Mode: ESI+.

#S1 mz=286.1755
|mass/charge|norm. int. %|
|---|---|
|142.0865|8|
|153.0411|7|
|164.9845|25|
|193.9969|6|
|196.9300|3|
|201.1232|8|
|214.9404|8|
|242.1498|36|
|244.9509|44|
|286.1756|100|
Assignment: Ion formula C13H24N3O4+; adduct and structure open. This scan alone may not settle the call. tR 2.1 min.

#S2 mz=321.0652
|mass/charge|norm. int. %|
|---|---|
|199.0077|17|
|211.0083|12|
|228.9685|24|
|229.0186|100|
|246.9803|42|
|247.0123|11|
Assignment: Reads as iron adduct ion (FeC15H18N2ONa+). This scan alone may not settle the call. (p = 0.71). tR 2.1 min.

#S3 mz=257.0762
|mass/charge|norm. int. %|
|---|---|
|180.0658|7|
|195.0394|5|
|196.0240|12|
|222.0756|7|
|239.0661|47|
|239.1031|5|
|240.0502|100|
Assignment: Fragment formulas: 240.0502 C10H10NO6+, 239.0661 C10H11N2O5+, 196.0240 C8H6NO5+, 180.0658 C9H10NO3+. Tentative composition C10H13N2O6+. (p = 0.79). tR 2.1 min.

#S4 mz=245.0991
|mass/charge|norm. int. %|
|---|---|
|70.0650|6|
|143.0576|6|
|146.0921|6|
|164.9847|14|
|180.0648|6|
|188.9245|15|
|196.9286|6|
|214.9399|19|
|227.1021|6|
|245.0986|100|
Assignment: Low-mass fragments fit 146.0921 C5H12N3O2+, 70.0650 C4H8N+. Commonly read as 70.0650 (proline immonium), though other structures fit. tR 2.1 min.

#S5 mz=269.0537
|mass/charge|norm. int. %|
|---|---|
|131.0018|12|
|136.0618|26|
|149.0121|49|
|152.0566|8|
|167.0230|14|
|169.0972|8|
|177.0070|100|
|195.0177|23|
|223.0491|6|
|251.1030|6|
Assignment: Reads as metal adduct ion. This scan alone may not settle the call. (p = 0.75). tR 2.1 min.

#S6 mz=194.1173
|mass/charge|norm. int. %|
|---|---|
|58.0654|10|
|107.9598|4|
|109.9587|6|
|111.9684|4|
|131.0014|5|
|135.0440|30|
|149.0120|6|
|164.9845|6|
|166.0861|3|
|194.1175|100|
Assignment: Tentative composition C11H16NO2+. (p = 0.64). tR 2.2 min.
Chance of each structure for C11H16NO2 [M]+: (4-carboxyphenyl)methyl-trimethylazanium, C[N+](C)(C)Cc1ccc(C(=O)O)cc1 (30%); (3-carboxyphenyl)methyl-trimethylazanium, C[N+](C)(C)Cc1cccc(C(=O)O)c1 (20%); other (50%)

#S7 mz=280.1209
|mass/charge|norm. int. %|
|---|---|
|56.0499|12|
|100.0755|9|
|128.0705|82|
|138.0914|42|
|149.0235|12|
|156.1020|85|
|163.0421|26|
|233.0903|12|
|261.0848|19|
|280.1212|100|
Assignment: Formula candidates: C11H22NO5S+ (87% of fragment height). If right, neutral C11H21NO5S, [M+H]+. Low-mass fragments fit 156.1020 C8H14NO2+, 138.0914 C8H12NO+, 128.0705 C6H10NO2+. tR 2.2 min.

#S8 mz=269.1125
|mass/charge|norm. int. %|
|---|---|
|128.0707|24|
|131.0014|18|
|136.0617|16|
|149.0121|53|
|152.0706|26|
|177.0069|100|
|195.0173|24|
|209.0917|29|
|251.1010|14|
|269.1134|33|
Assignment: Reads as calcium adduct ion (CaC6H21N4O5+). (p = 0.55). tR 2.2 min.

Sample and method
Organism or sample type: Equus quagga boehmi
Mass spectrometer: Q Exactive
Study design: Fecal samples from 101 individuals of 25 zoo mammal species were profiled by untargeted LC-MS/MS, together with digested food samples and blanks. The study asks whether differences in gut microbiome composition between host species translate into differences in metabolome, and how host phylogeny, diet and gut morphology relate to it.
Method: LC-MS/MS, Q Exactive, DDA
Extract: 50% methanol
Material: feces
Project: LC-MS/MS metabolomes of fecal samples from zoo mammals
